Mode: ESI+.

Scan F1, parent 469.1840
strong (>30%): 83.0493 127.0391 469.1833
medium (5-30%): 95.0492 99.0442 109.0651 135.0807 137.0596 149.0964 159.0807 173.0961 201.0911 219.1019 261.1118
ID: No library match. No confident formula. Low-mass fragments fit 149.0964 C10H13O+, 135.0807 C9H11O+, 127.0391 C6H7O3+, 109.0651 C7H9O+, 99.0442 C5H7O2+, 95.0492 C6H7O+, 83.0493 C5H7O+. RT = 5.9 min

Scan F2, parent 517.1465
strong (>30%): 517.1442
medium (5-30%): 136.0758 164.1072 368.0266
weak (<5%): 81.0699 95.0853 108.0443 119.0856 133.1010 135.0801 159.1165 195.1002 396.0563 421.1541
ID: Ion C25H29N2O6S2+, likely [M+H]+ of C25H28N2O6S2; structure open. (p = 0.81). RT = 6.0 min.
Peak formulas, by exact mass: m/z 517.1442 precursor; m/z 396.0563 C17H18NO6S2+; m/z 368.0266 C15H14NO6S2+; m/z 164.1072 C10H14NO+; m/z 159.1165 C12H15+; m/z 136.0758 C8H10NO+; m/z 135.0801 C9H11O+; m/z 133.1010 C10H13+; m/z 119.0856 C9H11+; m/z 108.0443 C6H6NO+; m/z 95.0853 C7H11+; m/z 81.0699 C6H9+

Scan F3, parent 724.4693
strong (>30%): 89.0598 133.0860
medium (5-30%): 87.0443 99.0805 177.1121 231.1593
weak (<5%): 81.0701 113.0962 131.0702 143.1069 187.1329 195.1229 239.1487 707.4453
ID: Tentative composition C32H70NO16+. (p = 0.59). RT = 5.8 min.
Possible structures for C32H66O16 [M+NH4]+ (probability): OCCOCCOCCOCCOCCOCCOCCOCCCCOCCOCCOCCOCCOCCOCCOCCO (in silico) 0.11; CCOCCOCCOCCOCCOCCOCCOCCOCCOCCOCCOCCOCCOCCOCCOCCO 0.04; not listed 0.85
Peak formulas, by exact mass: m/z 707.4453 C32H67O16+ (loss of NH3); m/z 231.1593 C12H23O4+; m/z 187.1329 C10H19O3+; m/z 177.1121 C8H17O4+; m/z 143.1069 C8H15O2+; m/z 133.0860 C6H13O3+; m/z 131.0702 C6H11O3+; m/z 113.0962 C7H13O+; m/z 99.0805 C6H11O+; m/z 89.0598 C4H9O2+; m/z 87.0443 C4H7O2+; m/z 81.0701 C6H9+

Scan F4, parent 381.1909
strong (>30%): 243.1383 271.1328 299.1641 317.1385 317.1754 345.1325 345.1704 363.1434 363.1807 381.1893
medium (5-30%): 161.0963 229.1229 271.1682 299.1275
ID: Ion C20H29O7+, likely [M+H]+ of C20H28O7; structure open. (p = 0.89). RT = 6.0 min.
Peak formulas, by exact mass: m/z 381.1893 precursor; m/z 363.1807 C20H27O6+ (loss of H2O); m/z 345.1704 C20H25O5+ (loss of 2 H2O); m/z 317.1754 C19H25O4+ (loss of CH2O2 + H2O); m/z 317.1385 C18H21O5+ (loss of C2H8O2); m/z 299.1641 C19H23O3+ (loss of CH6O4); m/z 299.1275 C18H19O4+ (loss of C2H10O3); m/z 271.1328 C17H19O3+; m/z 243.1383 C16H19O2+; m/z 229.1229 C15H17O2+; m/z 161.0963 C11H13O+

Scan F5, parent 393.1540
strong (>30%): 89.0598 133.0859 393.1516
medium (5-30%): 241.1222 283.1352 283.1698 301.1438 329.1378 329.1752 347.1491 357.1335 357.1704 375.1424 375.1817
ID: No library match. No confident formula. Losses from the precursor: H2O to 375.1424, 2 H2O to 357.1335, CH2O2 to 347.1491, CH2O2 + H2O to 329.1378. Low-mass fragments fit 133.0859 C6H13O3+, 89.0598 C4H9O2+. Commonly read as 133.0859 (polyethylene glycol unit), 89.0598 (polyethylene glycol unit), though other structures fit. RT = 5.8 min

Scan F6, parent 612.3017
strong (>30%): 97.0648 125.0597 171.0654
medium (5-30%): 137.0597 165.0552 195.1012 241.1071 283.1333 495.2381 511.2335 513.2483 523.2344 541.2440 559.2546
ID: Ion C30H46NO12+, likely [M+NH4]+ of C30H42O12; structure open. (p = 0.84). RT = 5.8 min.
Peak formulas, by exact mass: m/z 559.2546 C30H39O10+ (loss of 2 H2O + NH3); m/z 541.2440 C30H37O9+ (loss of H9NO3); m/z 523.2344 C30H35O8+ (loss of H11NO4); m/z 513.2483 C29H37O8+ (loss of CH9NO4); m/z 511.2335 C29H35O8+; m/z 495.2381 C29H35O7+; m/z 283.1333 C18H19O3+; m/z 241.1071 C12H17O5+; m/z 195.1012 C11H15O3+; m/z 171.0654 C8H11O4+; m/z 165.0552 C9H9O3+; m/z 137.0597 C8H9O2+; m/z 125.0597 C7H9O2+; m/z 97.0648 C6H9O+

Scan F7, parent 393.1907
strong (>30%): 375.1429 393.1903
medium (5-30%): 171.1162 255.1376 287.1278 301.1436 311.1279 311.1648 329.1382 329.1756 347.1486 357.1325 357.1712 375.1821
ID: Ion C21H29O7+, likely [M+H]+ of C21H28O7; structure open. (p = 0.83). RT = 5.9 min.
Possible structures for C21H28O7 [M+H]+ (probability): Picrasin G, COC1=C(C)C2(O)CC(=O)OC3CC4C(C)CC(O)C(=O)C4(C)C(C1=O)C32C 0.08; CC1=CC(=O)C(O)C2(C)C1CC1OC(=O)C(O)C3C4(C)OCC13C2C(O)C4C 0.04; CC1=CC(=O)C(O)C2(C)C1CC1OC(=O)C(C)C3C(C)C(O)C4(O)OCC13C42 0.04; not listed 0.84
Peak formulas, by exact mass: m/z 393.1903 precursor; m/z 347.1486 C19H23O6+ (loss of C2H6O); m/z 329.1756 C20H25O4+ (loss of CH2O2 + H2O); m/z 329.1382 C19H21O5+ (loss of C2H8O2); m/z 311.1648 C20H23O3+ (loss of CH6O4); m/z 311.1279 C19H19O4+ (loss of C2H10O3); m/z 301.1436 C18H21O4+ (loss of C3H8O3); m/z 287.1278 C17H19O4+; m/z 255.1376 C17H19O2+; m/z 171.1162 C13H15+

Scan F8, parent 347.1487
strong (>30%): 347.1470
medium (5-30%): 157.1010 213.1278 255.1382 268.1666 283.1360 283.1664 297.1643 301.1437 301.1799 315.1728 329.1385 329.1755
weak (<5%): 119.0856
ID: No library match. No confident formula. Losses from the precursor: H2O to 329.1385, CH2O2 to 301.1437. Low-mass fragments fit 157.1010 C12H13+, 119.0856 C9H11+. RT = 5.9 min

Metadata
Source given for the study: environmental samples
Acquired on: Q Exactive
Material: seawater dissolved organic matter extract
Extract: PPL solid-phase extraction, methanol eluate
Setting: dark incubation experiment
Time: initial
Study: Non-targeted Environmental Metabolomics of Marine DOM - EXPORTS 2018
